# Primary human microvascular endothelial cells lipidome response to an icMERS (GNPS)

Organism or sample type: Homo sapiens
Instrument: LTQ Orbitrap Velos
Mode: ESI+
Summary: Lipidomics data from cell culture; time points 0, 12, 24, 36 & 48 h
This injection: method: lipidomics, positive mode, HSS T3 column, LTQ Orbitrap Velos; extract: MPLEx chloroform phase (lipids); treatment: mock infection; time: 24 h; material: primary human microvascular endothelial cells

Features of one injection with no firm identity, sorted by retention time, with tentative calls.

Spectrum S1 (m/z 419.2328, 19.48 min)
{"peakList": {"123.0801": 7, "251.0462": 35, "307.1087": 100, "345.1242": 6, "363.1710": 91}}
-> Not annotated.

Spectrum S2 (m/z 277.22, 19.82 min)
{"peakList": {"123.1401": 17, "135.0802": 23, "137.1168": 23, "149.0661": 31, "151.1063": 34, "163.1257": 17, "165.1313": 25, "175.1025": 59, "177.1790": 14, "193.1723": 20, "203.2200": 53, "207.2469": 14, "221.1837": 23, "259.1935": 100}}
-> Unassigned.

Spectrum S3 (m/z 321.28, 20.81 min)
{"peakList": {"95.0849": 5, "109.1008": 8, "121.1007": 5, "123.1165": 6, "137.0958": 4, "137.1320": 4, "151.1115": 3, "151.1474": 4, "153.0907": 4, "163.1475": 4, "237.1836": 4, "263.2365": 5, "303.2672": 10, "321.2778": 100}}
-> By mass alone: 163.1475 C12H19+, 151.1474 C11H19+, 151.1115 C10H15O+, 137.1320 C10H17+, 137.0958 C9H13O+, 123.1165 C9H15+, 121.1007 C9H13+, 109.1008 C8H13+, 95.0849 C7H11+.

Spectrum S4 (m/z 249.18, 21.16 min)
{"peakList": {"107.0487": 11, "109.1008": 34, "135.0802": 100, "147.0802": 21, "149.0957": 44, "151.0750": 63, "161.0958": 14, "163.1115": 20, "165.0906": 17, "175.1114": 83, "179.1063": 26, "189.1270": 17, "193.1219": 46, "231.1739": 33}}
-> Unknown.

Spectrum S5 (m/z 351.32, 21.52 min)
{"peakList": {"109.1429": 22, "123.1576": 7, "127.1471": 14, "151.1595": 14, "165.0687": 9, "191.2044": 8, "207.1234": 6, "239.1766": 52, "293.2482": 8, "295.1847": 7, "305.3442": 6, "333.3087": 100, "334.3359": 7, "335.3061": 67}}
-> By mass alone: 127.1471 C9H19+.

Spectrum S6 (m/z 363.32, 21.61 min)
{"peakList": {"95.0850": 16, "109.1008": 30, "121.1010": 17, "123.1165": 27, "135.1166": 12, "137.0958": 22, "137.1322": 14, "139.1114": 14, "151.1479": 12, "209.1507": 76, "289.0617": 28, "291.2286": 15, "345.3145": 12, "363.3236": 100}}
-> By mass alone: 151.1479 C11H19+, 139.1114 C9H15O+, 137.1322 C10H17+, 137.0958 C9H13O+, 135.1166 C10H15+, 123.1165 C9H15+, 121.1010 C9H13+, 109.1008 C8H13+, 95.0850 C7H11+.

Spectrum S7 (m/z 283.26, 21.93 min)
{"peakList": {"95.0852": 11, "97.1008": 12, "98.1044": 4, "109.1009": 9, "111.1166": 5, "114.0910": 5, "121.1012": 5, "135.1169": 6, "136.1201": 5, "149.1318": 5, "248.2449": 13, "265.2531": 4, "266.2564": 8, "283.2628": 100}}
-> Unknown.

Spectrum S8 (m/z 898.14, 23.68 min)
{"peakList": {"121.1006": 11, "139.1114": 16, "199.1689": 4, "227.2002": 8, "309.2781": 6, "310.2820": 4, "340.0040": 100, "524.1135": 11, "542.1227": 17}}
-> By mass alone: 139.1114 C9H15O+, 121.1006 C9H13+.

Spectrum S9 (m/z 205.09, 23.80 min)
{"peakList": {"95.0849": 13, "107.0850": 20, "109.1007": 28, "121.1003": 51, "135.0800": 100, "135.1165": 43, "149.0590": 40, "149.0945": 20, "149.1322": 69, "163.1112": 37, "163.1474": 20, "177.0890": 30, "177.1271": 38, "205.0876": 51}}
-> By mass alone: 109.1007 C8H13+, 95.0849 C7H11+.

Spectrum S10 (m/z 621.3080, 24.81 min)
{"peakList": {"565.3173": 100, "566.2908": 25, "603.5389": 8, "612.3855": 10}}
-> Unknown.

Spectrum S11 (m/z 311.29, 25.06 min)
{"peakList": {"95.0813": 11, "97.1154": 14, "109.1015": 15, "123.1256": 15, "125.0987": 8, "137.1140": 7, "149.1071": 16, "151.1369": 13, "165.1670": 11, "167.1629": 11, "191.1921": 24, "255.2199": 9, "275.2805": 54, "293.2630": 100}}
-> By mass alone: 109.1015 C8H13+.

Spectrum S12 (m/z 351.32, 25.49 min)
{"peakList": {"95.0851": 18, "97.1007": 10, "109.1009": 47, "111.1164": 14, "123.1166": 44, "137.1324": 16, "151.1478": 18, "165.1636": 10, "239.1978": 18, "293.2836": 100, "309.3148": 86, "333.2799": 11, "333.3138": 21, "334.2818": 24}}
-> By mass alone: 151.1478 C11H19+, 137.1324 C10H17+, 123.1166 C9H15+, 111.1164 C8H15+, 109.1009 C8H13+, 97.1007 C7H13+, 95.0851 C7H11+.

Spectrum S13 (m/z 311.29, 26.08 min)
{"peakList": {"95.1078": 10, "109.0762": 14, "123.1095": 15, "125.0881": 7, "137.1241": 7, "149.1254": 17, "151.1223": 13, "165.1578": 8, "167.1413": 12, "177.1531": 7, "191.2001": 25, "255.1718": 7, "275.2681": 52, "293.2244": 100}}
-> By mass alone: 109.0762 C6H9N2+.

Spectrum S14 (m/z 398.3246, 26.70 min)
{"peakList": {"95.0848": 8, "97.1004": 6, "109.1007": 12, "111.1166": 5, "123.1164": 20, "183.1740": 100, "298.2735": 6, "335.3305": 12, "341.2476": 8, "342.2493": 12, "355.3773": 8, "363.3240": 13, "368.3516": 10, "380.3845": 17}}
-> By mass alone: 123.1164 C9H15+, 111.1166 C8H15+, 109.1007 C8H13+, 97.1004 C7H13+, 95.0848 C7H11+.

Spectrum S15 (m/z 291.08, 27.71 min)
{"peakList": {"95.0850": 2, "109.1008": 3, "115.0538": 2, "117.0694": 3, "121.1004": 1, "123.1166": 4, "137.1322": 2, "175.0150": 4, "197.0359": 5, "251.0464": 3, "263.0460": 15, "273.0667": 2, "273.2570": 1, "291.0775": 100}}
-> By mass alone: 121.1004 C9H13+, 117.0694 C9H9+, 115.0538 C9H7+, 109.1008 C8H13+, 95.0850 C7H11+.

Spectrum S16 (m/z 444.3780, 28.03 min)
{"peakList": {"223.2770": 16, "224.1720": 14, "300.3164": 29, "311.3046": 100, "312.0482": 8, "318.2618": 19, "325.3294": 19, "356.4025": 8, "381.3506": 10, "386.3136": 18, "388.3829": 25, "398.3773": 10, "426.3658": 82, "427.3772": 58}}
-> Unassigned.

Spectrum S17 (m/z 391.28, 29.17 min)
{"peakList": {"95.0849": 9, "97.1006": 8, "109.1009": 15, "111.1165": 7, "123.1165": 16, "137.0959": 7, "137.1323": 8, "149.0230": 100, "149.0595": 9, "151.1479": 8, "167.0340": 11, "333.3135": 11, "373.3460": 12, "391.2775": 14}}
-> By mass alone: 151.1479 C11H19+, 137.1323 C10H17+, 137.0959 C9H13O+, 123.1165 C9H15+, 111.1165 C8H15+, 109.1009 C8H13+, 97.1006 C7H13+, 95.0849 C7H11+.

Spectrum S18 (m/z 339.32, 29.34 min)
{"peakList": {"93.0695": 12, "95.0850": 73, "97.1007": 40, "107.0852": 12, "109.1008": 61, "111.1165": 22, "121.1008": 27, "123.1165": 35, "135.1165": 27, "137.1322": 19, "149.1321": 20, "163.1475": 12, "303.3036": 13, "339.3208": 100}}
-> By mass alone: 137.1322 C10H17+, 135.1165 C10H15+, 123.1165 C9H15+, 121.1008 C9H13+, 111.1165 C8H15+, 109.1008 C8H13+, 107.0852 C8H11+, 97.1007 C7H13+, 95.0850 C7H11+, 93.0695 C7H9+.

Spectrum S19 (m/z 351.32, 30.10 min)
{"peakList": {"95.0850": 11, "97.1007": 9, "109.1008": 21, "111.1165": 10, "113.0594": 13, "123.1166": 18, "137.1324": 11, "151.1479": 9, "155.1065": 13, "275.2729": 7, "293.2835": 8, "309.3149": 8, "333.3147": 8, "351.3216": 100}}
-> By mass alone: 151.1479 C11H19+, 137.1324 C10H17+, 123.1166 C9H15+, 111.1165 C8H15+, 109.1008 C8H13+, 97.1007 C7H13+, 95.0850 C7H11+.

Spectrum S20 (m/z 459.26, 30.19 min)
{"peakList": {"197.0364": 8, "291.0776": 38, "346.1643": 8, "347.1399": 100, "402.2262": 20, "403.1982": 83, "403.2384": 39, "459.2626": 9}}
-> Unknown.

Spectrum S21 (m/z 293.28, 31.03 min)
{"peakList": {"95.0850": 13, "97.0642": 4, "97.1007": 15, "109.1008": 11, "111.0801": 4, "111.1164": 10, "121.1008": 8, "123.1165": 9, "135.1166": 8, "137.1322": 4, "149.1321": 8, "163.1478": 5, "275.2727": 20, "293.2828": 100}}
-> No confident match or formula.

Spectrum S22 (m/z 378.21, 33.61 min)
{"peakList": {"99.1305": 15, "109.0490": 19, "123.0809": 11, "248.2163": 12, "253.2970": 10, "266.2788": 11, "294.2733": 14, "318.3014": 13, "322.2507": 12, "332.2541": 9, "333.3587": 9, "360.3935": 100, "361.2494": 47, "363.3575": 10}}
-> By mass alone: 123.0809 C8H11O+, 109.0490 C3H9O4+.

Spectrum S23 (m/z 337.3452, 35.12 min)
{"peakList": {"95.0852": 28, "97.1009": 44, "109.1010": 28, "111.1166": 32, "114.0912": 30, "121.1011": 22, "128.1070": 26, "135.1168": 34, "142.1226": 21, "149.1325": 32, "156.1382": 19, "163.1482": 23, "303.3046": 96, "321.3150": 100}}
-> By mass alone: 135.1168 C10H15+, 128.1070 C7H14NO+, 121.1011 C9H13+, 114.0912 C6H12NO+, 111.1166 C8H15+, 109.1010 C8H13+, 97.1009 C7H13+, 95.0852 C7H11+.

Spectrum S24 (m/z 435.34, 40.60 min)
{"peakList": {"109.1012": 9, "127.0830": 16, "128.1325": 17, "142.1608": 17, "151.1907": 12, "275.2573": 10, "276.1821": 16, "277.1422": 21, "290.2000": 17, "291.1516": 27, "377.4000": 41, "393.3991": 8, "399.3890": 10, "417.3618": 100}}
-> By mass alone: 109.1012 C8H13+.

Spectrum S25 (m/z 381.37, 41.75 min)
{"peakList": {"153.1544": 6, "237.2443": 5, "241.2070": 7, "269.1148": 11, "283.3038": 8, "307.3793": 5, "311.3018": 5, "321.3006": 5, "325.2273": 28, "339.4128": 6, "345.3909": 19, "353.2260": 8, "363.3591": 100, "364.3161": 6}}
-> Unknown.

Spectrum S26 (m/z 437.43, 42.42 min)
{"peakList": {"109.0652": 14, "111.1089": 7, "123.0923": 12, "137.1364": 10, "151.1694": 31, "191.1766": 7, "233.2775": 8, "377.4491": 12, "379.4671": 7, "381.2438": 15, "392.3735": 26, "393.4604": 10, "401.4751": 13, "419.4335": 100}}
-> By mass alone: 109.0652 C7H9O+.

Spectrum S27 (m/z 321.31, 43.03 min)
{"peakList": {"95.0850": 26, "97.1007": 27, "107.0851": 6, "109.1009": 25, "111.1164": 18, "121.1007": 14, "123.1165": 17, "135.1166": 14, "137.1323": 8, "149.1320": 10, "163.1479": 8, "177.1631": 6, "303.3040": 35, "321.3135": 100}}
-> By mass alone: 121.1007 C9H13+, 111.1164 C8H15+, 109.1009 C8H13+, 107.0851 C8H11+, 97.1007 C7H13+, 95.0850 C7H11+.

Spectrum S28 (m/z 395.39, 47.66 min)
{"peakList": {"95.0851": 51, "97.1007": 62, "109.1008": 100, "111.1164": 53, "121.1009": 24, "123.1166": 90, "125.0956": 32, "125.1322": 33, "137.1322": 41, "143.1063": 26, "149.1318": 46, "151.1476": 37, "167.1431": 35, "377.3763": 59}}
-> By mass alone: 167.1431 C11H19O+, 151.1476 C11H19+, 149.1318 C11H17+, 143.1063 C8H15O2+, 137.1322 C10H17+, 125.1322 C9H17+, 123.1166 C9H15+, 121.1009 C9H13+, 111.1164 C8H15+, 109.1008 C8H13+, 97.1007 C7H13+, 95.0851 C7H11+.

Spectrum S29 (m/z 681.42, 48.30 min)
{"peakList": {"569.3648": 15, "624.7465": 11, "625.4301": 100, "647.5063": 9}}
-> No annotation.
